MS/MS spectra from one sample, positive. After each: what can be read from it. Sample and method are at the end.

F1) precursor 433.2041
136.076 (14) = C8H10NO+ / 144.086 (11) / 146.060 (47) = C9H8NO+ / 147.064 (11) / 159.091 (13) = C10H11N2+ / 159.114 (14) / 162.046 (9) / 188.071 (100) = C11H10NO2+ / 189.074 (22) / 205.100 (25) = C16H13+
Tentative composition C21H29N4O6+. This scan alone may not settle the call. (p = 0.68). Retention 2.4 min.

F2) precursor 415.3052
93.066 (15) / 108.042 (12) / 121.117 (13) / 145.051 (14) / 153.126 (13) = C10H17O+ / 171.136 (16) / 227.165 (100) = C13H23O3+ / 288.185 (12) / 315.239 (11) / 371.242 (11) = C20H35O6+ (loss of C3H8)
Tentative composition C23H43O6+. This scan alone may not settle the call. (p = 0.84). Retention 7.5 min.

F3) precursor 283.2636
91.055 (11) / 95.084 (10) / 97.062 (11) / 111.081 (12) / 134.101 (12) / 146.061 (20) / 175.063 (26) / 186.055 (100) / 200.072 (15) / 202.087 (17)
Tentative composition C18H35O2+. Much of the strong signal is not assigned to this ion. Retention 9.1 min.

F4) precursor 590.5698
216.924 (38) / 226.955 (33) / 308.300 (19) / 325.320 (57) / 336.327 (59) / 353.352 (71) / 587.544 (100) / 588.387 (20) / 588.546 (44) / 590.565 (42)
No annotation. Retention 12.1 min.

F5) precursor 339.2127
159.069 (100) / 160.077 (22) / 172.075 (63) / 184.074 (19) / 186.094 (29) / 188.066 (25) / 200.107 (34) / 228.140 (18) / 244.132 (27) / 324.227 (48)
Not annotated. Retention 7.3 min.

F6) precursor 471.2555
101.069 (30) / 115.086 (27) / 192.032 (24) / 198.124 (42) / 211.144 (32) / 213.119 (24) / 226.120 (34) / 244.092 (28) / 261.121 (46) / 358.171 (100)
By mass alone: 115.086 C5H11N2O+, 101.069 C4H9N2O+. Retention 1.4 min.

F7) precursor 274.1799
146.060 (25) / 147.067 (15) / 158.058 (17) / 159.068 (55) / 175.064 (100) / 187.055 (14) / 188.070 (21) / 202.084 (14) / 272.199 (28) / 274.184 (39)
Likely formula C17H23NO2 ([M+H]+, ion C17H24NO2+). Retention 7.2 min.

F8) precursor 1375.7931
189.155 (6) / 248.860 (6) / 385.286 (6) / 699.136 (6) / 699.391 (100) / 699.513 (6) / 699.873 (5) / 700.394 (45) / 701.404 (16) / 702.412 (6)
The ion is C68H120NaO26+. This ion alone may not settle the call. Much of the strong signal is not assigned to this ion. Retention 7.3 min.

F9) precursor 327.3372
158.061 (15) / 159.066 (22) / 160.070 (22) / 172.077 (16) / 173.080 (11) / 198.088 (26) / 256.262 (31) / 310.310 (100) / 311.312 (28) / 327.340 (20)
Likely formula C20H42N2O ([M+H]+, ion C20H43N2O+). Retention 7.0 min.

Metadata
Study organism: Homo sapiens
MS platform: maXis
Preparation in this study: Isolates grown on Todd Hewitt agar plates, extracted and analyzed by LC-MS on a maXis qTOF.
Medium: Todd Hewitt agar
Material: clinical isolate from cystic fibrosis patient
Study: CF Strains Todd Hewitt Agar
